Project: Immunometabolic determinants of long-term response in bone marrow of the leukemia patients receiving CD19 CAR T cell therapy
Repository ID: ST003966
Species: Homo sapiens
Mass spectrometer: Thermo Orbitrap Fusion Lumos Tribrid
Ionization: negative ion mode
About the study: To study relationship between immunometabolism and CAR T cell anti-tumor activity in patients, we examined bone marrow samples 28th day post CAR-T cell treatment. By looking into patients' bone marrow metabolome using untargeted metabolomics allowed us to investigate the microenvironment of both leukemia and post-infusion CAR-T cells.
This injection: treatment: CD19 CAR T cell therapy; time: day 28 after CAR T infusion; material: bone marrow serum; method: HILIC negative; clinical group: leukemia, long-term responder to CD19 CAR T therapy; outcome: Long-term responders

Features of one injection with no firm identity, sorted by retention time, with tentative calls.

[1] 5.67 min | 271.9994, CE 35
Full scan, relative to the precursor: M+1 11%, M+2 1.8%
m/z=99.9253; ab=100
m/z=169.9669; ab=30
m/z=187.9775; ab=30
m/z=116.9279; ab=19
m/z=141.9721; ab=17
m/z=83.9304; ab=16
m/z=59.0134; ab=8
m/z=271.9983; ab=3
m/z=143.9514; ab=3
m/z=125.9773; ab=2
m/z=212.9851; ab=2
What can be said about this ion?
Likely inorganic or metal-containing ion. (p = 0.80)

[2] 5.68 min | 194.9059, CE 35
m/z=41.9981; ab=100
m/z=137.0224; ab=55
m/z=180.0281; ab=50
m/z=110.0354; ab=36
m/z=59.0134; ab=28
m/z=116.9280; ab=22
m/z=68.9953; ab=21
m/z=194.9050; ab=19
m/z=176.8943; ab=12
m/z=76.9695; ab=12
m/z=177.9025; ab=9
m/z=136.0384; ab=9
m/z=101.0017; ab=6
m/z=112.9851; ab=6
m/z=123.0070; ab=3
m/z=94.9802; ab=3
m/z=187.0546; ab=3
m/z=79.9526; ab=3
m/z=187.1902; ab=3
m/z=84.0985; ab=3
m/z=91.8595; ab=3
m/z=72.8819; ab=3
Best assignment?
No confident match or formula. The spectrum may be mixed.

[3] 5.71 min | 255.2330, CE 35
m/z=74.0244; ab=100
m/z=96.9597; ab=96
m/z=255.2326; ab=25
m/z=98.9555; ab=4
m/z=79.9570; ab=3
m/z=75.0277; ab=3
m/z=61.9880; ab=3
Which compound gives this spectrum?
Tentative composition C16H31O2-. Some main peaks are unassigned, so the spectrum may be mixed. The spectrum may be mixed.

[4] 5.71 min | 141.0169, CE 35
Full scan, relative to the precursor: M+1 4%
m/z=59.0134; ab=100; ion=C2H3O2- (C2H3NaO2 lost)
Identity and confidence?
Composition C4H6NaO4-; not identified further. This ion alone may not settle the call. (p = 0.92)

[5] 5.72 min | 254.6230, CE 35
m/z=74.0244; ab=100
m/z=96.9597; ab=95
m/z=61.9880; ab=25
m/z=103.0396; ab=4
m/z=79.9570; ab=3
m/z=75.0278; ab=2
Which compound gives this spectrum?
Likely multiply charged ion. This ion alone may not settle the call. (p = 0.90) The spectrum may be mixed.

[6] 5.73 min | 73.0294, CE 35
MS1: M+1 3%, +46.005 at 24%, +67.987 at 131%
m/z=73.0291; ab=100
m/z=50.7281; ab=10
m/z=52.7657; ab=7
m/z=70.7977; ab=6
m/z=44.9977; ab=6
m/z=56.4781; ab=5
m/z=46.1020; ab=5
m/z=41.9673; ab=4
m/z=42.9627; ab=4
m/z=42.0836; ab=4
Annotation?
Composition C3H5O2-; not identified further.

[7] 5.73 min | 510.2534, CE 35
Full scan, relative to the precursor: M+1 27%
m/z=96.9596; ab=100; ion=HO4S-
m/z=510.2514; ab=19; ion=C26H40NO7S- precursor
m/z=74.0243; ab=4; ion=C2H4NO2-
Identity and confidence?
Tentatively CC(CCC(=O)NCC(=O)O)C1CCC2C3CC=C4CC(OS(=O)(=O)O)CCC4(C)C3CCC12C or a related isomer (C26H41NO7S, [M-H]-). (p = 0.52).
Possible structures for C26H41NO7S [M-H]- (probability): CC(CCC(=O)NCC(=O)O)C1CCC2C3CC=C4CC(OS(=O)(=O)O)CCC4(C)C3CCC12C, p=43% | none of these, p=57%

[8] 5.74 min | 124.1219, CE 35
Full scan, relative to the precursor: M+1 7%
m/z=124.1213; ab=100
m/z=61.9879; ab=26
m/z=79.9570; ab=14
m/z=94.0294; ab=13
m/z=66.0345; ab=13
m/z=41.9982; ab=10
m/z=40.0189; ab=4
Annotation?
No confident match or formula.

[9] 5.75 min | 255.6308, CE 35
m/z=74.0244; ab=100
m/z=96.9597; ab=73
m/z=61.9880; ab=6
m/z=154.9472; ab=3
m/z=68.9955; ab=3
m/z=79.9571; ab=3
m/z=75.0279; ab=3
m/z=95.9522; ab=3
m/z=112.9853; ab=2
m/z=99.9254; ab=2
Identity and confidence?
Likely multiply charged ion. This ion alone may not settle the call. (p = 0.90) The spectrum may be mixed.

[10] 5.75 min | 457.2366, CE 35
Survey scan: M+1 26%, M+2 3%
m/z=152.9951; ab=100; ion=C3H6O5P-
m/z=78.9586; ab=28; ion=O3P-
m/z=96.9691; ab=3
m/z=171.0057; ab=3
m/z=457.2351; ab=2; ion=C23H38O7P- precursor
Annotation?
Likely the lipid LPA 20:4 (C23H39O7P, [M-H]-). (p = 0.88)

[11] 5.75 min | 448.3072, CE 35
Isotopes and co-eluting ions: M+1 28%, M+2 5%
m/z=74.0243; ab=100; ion=C2H4NO2-
m/z=448.3063; ab=33; ion=C26H42NO5- precursor
m/z=386.3058; ab=2
What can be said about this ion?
[M-H]- of C26H43NO5; probably Glycoursodeoxycholic acid, CC(CCC(=O)NCC(=O)O)C1CCC2C3C(O)CC4CC(O)CCC4(C)C3CCC12C or a near isomer. (p = 0.84).
Possible structures for C26H43NO5 [M-H]- (probability): glycodeoxycholic acid, CC(CCC(=O)NCC(=O)O)C1CCC2C3CCC4CC(O)CCC4(C)C3CC(O)C12C, p=30% | Glycoursodeoxycholic acid, CC(CCC(=O)NCC(=O)O)C1CCC2C3C(O)CC4CC(O)CCC4(C)C3CCC12C, p=17% | Glycohyodeoxycholic acid, CC(CCC(=O)NCC(=O)O)C1CCC2C3CC(O)C4CC(O)CCC4(C)C3CCC12C, p=15% | none of these, p=38%

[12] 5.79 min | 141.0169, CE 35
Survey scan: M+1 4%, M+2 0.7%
m/z=59.0134; ab=100; ion=C2H3O2- (C2H3NaO2 lost)
Which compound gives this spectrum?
Composition C4H6NaO4-; not identified further. This ion alone may not settle the call. (p = 0.93)

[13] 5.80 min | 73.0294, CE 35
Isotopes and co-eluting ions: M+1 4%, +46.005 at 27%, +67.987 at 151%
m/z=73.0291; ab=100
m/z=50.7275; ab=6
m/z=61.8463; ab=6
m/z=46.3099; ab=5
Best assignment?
Composition C3H5O2-; not identified further. A better scan would help confirm this.

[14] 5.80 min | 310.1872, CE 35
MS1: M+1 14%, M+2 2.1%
m/z=103.0396; ab=100; ion=C4H7O3-
m/z=59.0134; ab=25; ion=C2H3O2-
m/z=57.0342; ab=3
Which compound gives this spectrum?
Tentative composition C13H28NO7-. (p = 0.63)

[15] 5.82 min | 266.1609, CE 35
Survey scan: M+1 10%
m/z=103.0395; ab=100; ion=C4H7O3-
m/z=59.0134; ab=45; ion=C2H3O2-
Identity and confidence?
Tentative composition C11H24NO6-. (p = 0.83)

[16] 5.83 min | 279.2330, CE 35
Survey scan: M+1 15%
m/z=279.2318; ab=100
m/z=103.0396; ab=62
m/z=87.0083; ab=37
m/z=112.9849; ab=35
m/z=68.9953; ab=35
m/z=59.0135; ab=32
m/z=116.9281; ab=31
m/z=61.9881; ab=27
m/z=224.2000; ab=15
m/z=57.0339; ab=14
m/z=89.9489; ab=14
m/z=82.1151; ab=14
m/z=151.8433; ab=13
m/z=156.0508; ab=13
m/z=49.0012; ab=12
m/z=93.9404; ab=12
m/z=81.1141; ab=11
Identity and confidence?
Tentative composition C18H31O2-. Some main peaks are unassigned, so the spectrum may be mixed.

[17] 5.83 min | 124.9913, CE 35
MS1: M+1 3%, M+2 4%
m/z=79.9569; ab=100
m/z=124.9908; ab=28; ion=C2H5O4S- precursor
m/z=94.9803; ab=22; ion=CH3O3S- (CH2O lost)
m/z=106.9803; ab=5; ion=C2H3O3S- (H2O lost)
Identity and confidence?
Likely Isethionic acid, O=S(=O)(O)CCO (C2H6O4S, [M-H]-). Likely class: Organic sulfonic acids and derivatives. (p = 0.89).
Possible structures for C2H6O4S [M-H]- (probability): Isethionic acid, O=S(=O)(O)CCO, p=89% | none of these, p=11%

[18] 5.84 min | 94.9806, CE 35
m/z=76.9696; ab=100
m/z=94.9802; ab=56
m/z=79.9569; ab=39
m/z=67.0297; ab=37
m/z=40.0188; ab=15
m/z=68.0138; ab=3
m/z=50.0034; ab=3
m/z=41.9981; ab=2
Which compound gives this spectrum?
Likely inorganic or metal-containing ion. (p = 0.80)

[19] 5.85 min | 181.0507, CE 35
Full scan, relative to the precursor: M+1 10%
m/z=41.9981; ab=100
m/z=135.0445; ab=63; ion=C8H7O2- (CH2O2 lost)
m/z=72.9927; ab=59; ion=C2HO3-
m/z=119.0496; ab=53; ion=C8H7O- (CH2O3 lost)
m/z=163.0394; ab=36; ion=C9H7O3- (H2O lost)
m/z=134.0368; ab=24; ion=C8H6O2-•
m/z=181.0500; ab=17; ion=C9H9O4- precursor
m/z=59.0134; ab=16; ion=C2H3O2-
m/z=44.9977; ab=15; ion=CHO2-
m/z=107.0497; ab=15; ion=C7H7O- (C2H2O3 lost)
m/z=74.0005; ab=8
m/z=93.0341; ab=5; ion=C6H5O- (C3H4O3 lost)
m/z=41.0142; ab=4
m/z=106.0420; ab=3
m/z=117.0341; ab=2
m/z=121.0291; ab=2
m/z=137.1464; ab=2
What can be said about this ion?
Composition C9H9O4-; not identified further. (p = 0.99)
